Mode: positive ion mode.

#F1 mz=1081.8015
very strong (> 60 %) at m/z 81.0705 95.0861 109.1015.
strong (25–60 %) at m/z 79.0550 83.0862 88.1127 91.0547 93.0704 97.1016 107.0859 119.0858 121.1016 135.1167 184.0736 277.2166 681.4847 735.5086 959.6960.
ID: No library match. No confident formula. Small ions: 135.1167 C10H15+, 121.1016 C9H13+, 119.0858 C9H11+, 109.1015 C8H13+, 107.0859 C8H11+, 97.1016 C7H13+, 95.0861 C7H11+, 93.0704 C7H9+, 91.0547 C7H7+, 88.1127 C5H14N+, 83.0862 C6H11+, 81.0705 C6H9+, 79.0550 C6H7+. Eluted at 11.1 min.

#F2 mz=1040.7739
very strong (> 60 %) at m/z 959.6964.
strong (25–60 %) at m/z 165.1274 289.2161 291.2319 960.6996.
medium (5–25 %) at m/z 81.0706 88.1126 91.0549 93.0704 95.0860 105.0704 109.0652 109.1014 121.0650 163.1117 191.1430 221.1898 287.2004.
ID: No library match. No confident formula. Small ions: 109.1014 C8H13+, 105.0704 C8H9+, 95.0860 C7H11+, 93.0704 C7H9+, 91.0549 C7H7+, 88.1126 C5H14N+, 81.0706 C6H9+. Eluted at 11.1 min.

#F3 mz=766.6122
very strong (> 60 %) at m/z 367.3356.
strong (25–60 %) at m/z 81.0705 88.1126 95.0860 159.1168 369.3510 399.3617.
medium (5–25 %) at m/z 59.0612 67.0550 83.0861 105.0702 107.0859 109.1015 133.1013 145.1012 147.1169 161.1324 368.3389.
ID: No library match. No confident formula. Small ions: 161.1324 C12H17+, 159.1168 C12H15+, 147.1169 C11H15+, 145.1012 C11H13+, 133.1013 C10H13+, 109.1015 C8H13+, 107.0859 C8H11+, 105.0702 C8H9+, 95.0860 C7H11+, 88.1126 C5H14N+, 83.0861 C6H11+, 81.0705 C6H9+, 67.0550 C5H7+, 59.0612 C2H7N2+. Eluted at 11.1 min.

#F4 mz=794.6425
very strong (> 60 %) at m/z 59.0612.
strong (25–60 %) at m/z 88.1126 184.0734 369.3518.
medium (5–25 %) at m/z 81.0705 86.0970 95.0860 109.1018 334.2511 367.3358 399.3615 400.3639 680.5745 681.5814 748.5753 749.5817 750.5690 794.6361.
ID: Best ion formula, uncertain: C45H90NNaO6P+. Another ion of the same compound would help confirm this. Confidence 0.69. Eluted at 11.2 min.
Fragment ions: m/z 81.0705 C6H9+; m/z 86.0970 C5H12N+; m/z 88.1126 C5H14N+; m/z 95.0860 C7H11+; m/z 109.1018 C8H13+; m/z 749.5817 C43H83NaO6P+ loss of C2H7N; m/z 794.6361 C45H90NNaO6P+ precursor

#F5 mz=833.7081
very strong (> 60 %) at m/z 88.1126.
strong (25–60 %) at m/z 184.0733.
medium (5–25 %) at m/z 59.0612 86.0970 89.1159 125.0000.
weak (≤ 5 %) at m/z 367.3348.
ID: C47H98N2O7P+; most likely C47H97N2O7P as [M+H]+. No structure assigned. This scan alone may not settle the call. Confidence 0.83. Eluted at 11.2 min.
Fragment ions: m/z 59.0612 C2H7N2+; m/z 86.0970 C5H12N+; m/z 88.1126 C5H14N+; m/z 125.0000 C2H6O4P+

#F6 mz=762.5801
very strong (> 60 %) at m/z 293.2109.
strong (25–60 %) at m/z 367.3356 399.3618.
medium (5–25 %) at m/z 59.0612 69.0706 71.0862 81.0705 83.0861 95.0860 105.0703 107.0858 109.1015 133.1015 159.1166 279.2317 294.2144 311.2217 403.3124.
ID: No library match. No confident formula. Small ions: 159.1166 C12H15+, 133.1015 C10H13+, 109.1015 C8H13+, 107.0858 C8H11+, 105.0703 C8H9+, 95.0860 C7H11+, 83.0861 C6H11+, 81.0705 C6H9+, 71.0862 C5H11+, 69.0706 C5H9+, 59.0612 C2H7N2+. Eluted at 11.2 min.

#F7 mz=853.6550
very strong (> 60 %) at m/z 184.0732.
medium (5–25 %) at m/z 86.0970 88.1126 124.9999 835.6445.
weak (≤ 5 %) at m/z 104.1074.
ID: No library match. No confident formula. Neutral losses: H2O to 835.6445. Small ions: 88.1126 C5H14N+, 86.0970 C5H12N+. Eluted at 11.2 min.

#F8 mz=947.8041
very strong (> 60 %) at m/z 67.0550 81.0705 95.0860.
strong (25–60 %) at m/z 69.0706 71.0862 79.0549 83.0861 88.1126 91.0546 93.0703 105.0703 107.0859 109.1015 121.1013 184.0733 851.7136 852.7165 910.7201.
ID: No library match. No confident formula. Small ions: 121.1013 C9H13+, 109.1015 C8H13+, 107.0859 C8H11+, 105.0703 C8H9+, 95.0860 C7H11+, 93.0703 C7H9+, 91.0546 C7H7+, 88.1126 C5H14N+, 83.0861 C6H11+, 81.0705 C6H9+, 79.0549 C6H7+, 71.0862 C5H11+, 69.0706 C5H9+, 67.0550 C5H7+. Eluted at 11.2 min.

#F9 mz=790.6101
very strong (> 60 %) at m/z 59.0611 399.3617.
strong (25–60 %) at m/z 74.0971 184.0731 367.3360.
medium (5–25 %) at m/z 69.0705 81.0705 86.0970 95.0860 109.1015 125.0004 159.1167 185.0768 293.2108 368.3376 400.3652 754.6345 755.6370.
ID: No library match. No confident formula. Neutral losses: HCl to 754.6345. Small ions: 159.1167 C12H15+, 109.1015 C8H13+, 95.0860 C7H11+, 86.0970 C5H12N+, 81.0705 C6H9+, 74.0971 C4H12N+, 69.0705 C5H9+, 59.0611 C2H7N2+. Eluted at 11.2 min.

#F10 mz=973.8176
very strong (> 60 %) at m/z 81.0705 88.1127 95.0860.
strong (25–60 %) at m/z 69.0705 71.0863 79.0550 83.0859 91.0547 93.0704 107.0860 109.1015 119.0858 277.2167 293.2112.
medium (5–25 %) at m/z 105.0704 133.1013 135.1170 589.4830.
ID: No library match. No confident formula. Small ions: 135.1170 C10H15+, 133.1013 C10H13+, 119.0858 C9H11+, 109.1015 C8H13+, 107.0860 C8H11+, 105.0704 C8H9+, 95.0860 C7H11+, 93.0704 C7H9+, 91.0547 C7H7+, 88.1127 C5H14N+, 83.0859 C6H11+, 81.0705 C6H9+, 79.0550 C6H7+, 71.0863 C5H11+, 69.0705 C5H9+. Eluted at 11.2 min.

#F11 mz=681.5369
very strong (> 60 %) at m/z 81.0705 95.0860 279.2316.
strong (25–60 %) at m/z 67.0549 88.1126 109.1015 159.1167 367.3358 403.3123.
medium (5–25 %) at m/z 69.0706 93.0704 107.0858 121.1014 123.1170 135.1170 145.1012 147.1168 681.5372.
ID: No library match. No confident formula. Small ions: 159.1167 C12H15+, 147.1168 C11H15+, 145.1012 C11H13+, 135.1170 C10H15+, 123.1170 C9H15+, 121.1014 C9H13+, 109.1015 C8H13+, 107.0858 C8H11+, 95.0860 C7H11+, 93.0704 C7H9+, 88.1126 C5H14N+, 81.0705 C6H9+, 69.0706 C5H9+, 67.0549 C5H7+. Eluted at 11.2 min.

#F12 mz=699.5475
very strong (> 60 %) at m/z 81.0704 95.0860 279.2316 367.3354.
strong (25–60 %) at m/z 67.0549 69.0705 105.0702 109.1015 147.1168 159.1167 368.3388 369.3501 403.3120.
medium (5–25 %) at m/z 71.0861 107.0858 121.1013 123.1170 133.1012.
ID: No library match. Ranked ion formulas (unconfirmed): C39H75N2O8+ (95% of fragment height). Small ions: 159.1167 C12H15+, 147.1168 C11H15+, 133.1012 C10H13+, 123.1170 C9H15+, 121.1013 C9H13+, 109.1015 C8H13+, 107.0858 C8H11+, 105.0702 C8H9+, 95.0860 C7H11+, 81.0704 C6H9+, 71.0861 C5H11+, 69.0705 C5H9+, 67.0549 C5H7+. Eluted at 11.2 min.

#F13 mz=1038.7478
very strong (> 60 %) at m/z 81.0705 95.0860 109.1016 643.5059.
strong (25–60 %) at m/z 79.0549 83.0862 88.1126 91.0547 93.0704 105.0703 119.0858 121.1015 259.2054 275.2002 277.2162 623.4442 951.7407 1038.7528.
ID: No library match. No confident formula. Small ions: 121.1015 C9H13+, 119.0858 C9H11+, 109.1016 C8H13+, 105.0703 C8H9+, 95.0860 C7H11+, 93.0704 C7H9+, 91.0547 C7H7+, 88.1126 C5H14N+, 83.0862 C6H11+, 81.0705 C6H9+, 79.0549 C6H7+. Eluted at 11.2 min.

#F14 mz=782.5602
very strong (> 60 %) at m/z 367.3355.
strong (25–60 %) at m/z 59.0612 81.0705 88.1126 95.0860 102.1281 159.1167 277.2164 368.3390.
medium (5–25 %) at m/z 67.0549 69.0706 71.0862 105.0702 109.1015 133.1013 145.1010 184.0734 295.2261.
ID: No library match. No confident formula. Small ions: 159.1167 C12H15+, 145.1010 C11H13+, 133.1013 C10H13+, 109.1015 C8H13+, 105.0702 C8H9+, 102.1281 C6H16N+, 95.0860 C7H11+, 88.1126 C5H14N+, 81.0705 C6H9+, 71.0862 C5H11+, 69.0706 C5H9+, 67.0549 C5H7+, 59.0612 C2H7N2+. Eluted at 11.2 min.

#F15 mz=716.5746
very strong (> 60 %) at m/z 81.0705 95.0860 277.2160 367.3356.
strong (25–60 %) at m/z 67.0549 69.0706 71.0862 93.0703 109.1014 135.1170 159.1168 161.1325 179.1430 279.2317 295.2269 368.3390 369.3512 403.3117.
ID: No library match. No confident formula. Small ions: 161.1325 C12H17+, 159.1168 C12H15+, 135.1170 C10H15+, 109.1014 C8H13+, 95.0860 C7H11+, 93.0703 C7H9+, 81.0705 C6H9+, 71.0862 C5H11+, 69.0706 C5H9+, 67.0549 C5H7+. Eluted at 11.2 min.

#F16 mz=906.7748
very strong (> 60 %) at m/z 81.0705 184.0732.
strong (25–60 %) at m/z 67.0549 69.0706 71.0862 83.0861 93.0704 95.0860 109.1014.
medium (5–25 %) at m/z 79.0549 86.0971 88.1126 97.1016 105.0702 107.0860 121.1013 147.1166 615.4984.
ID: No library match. No confident formula. Small ions: 147.1166 C11H15+, 121.1013 C9H13+, 109.1014 C8H13+, 107.0860 C8H11+, 105.0702 C8H9+, 97.1016 C7H13+, 95.0860 C7H11+, 93.0704 C7H9+, 88.1126 C5H14N+, 86.0971 C5H12N+, 83.0861 C6H11+, 81.0705 C6H9+, 79.0549 C6H7+, 71.0862 C5H11+, 69.0706 C5H9+, 67.0549 C5H7+. Eluted at 11.2 min.

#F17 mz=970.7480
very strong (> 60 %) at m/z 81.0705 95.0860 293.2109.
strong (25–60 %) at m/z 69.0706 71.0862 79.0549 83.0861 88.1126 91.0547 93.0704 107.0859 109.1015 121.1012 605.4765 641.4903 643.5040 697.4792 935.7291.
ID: Best ion formula, uncertain: C57H105KNO8+. Another ion of the same compound would help confirm this. Confidence 0.68. Eluted at 11.2 min.
Fragment ions: m/z 69.0706 C5H9+; m/z 71.0862 C5H11+; m/z 79.0549 C6H7+; m/z 81.0705 C6H9+; m/z 83.0861 C6H11+; m/z 88.1126 C5H14N+; m/z 91.0547 C7H7+; m/z 93.0704 C7H9+; m/z 95.0860 C7H11+; m/z 107.0859 C8H11+; m/z 109.1015 C8H13+; m/z 121.1012 C9H13+; m/z 293.2109 C18H29O3+; m/z 605.4765 C37H65O6+; m/z 641.4903 C39H70KO4+; m/z 697.4792 C41H70KO6+

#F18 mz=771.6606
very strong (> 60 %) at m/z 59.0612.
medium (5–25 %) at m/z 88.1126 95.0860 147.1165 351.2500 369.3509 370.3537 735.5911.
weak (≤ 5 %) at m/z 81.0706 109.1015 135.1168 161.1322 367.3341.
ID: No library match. No confident formula. Small ions: 95.0860 C7H11+, 88.1126 C5H14N+, 59.0612 C2H7N2+. Eluted at 11.2 min.

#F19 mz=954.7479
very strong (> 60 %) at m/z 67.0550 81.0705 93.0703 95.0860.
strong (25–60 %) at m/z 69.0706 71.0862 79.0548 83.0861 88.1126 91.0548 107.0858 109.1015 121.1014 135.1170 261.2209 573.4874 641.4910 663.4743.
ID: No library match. No confident formula. Small ions: 135.1170 C10H15+, 121.1014 C9H13+, 109.1015 C8H13+, 107.0858 C8H11+, 95.0860 C7H11+, 93.0703 C7H9+, 91.0548 C7H7+, 88.1126 C5H14N+, 83.0861 C6H11+, 81.0705 C6H9+, 79.0548 C6H7+, 71.0862 C5H11+, 69.0706 C5H9+, 67.0550 C5H7+. Eluted at 11.2 min.

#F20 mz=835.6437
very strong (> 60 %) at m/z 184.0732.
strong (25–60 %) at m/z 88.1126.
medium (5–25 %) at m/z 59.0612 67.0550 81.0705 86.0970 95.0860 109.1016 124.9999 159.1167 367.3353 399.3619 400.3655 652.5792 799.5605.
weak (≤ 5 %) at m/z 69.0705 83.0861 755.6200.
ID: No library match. No confident formula. Small ions: 159.1167 C12H15+, 109.1016 C8H13+, 95.0860 C7H11+, 88.1126 C5H14N+, 86.0970 C5H12N+, 81.0705 C6H9+, 67.0550 C5H7+, 59.0612 C2H7N2+. Eluted at 11.3 min.

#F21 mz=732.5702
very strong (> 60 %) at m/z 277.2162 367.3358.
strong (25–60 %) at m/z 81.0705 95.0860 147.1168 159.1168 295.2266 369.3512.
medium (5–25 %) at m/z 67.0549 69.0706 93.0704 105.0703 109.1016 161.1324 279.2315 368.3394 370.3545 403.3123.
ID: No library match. No confident formula. Small ions: 161.1324 C12H17+, 159.1168 C12H15+, 147.1168 C11H15+, 109.1016 C8H13+, 105.0703 C8H9+, 95.0860 C7H11+, 93.0704 C7H9+, 81.0705 C6H9+, 69.0706 C5H9+, 67.0549 C5H7+. Eluted at 11.3 min.

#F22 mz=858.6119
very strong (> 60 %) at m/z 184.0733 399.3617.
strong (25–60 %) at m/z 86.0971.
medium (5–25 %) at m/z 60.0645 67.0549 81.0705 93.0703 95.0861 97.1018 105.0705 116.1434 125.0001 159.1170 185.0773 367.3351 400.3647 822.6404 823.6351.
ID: Best ion formula, uncertain: C47H91KNNaO6P+. Another ion of the same compound would help confirm this. Confidence 0.83. Eluted at 11.3 min.
Fragment ions: m/z 67.0549 C5H7+; m/z 81.0705 C6H9+; m/z 86.0971 C5H12N+; m/z 93.0703 C7H9+; m/z 95.0861 C7H11+; m/z 97.1018 C7H13+; m/z 105.0705 C8H9+; m/z 116.1434 C7H18N+; m/z 159.1170 C12H15+

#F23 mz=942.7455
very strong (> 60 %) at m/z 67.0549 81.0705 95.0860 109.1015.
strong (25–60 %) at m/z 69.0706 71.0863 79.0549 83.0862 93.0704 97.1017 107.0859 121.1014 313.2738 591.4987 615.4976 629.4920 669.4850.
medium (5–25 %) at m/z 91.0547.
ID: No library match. No confident formula. Small ions: 121.1014 C9H13+, 109.1015 C8H13+, 107.0859 C8H11+, 97.1017 C7H13+, 95.0860 C7H11+, 93.0704 C7H9+, 91.0547 C7H7+, 83.0862 C6H11+, 81.0705 C6H9+, 79.0549 C6H7+, 71.0863 C5H11+, 69.0706 C5H9+, 67.0549 C5H7+. Eluted at 11.3 min.

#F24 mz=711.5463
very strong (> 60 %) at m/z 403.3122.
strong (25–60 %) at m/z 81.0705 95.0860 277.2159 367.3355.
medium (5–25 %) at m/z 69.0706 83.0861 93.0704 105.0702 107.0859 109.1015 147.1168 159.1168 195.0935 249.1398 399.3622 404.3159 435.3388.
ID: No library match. No confident formula. Small ions: 159.1168 C12H15+, 147.1168 C11H15+, 109.1015 C8H13+, 107.0859 C8H11+, 105.0702 C8H9+, 95.0860 C7H11+, 93.0704 C7H9+, 83.0861 C6H11+, 81.0705 C6H9+, 69.0706 C5H9+. Eluted at 11.3 min.

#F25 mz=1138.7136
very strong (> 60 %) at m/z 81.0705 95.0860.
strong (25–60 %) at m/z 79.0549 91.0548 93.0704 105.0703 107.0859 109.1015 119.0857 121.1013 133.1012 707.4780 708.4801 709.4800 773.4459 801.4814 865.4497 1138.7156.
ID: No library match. No confident formula. Small ions: 133.1012 C10H13+, 121.1013 C9H13+, 119.0857 C9H11+, 109.1015 C8H13+, 107.0859 C8H11+, 105.0703 C8H9+, 95.0860 C7H11+, 93.0704 C7H9+, 91.0548 C7H7+, 81.0705 C6H9+, 79.0549 C6H7+. Eluted at 11.3 min.

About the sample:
Species: Homo sapiens
Study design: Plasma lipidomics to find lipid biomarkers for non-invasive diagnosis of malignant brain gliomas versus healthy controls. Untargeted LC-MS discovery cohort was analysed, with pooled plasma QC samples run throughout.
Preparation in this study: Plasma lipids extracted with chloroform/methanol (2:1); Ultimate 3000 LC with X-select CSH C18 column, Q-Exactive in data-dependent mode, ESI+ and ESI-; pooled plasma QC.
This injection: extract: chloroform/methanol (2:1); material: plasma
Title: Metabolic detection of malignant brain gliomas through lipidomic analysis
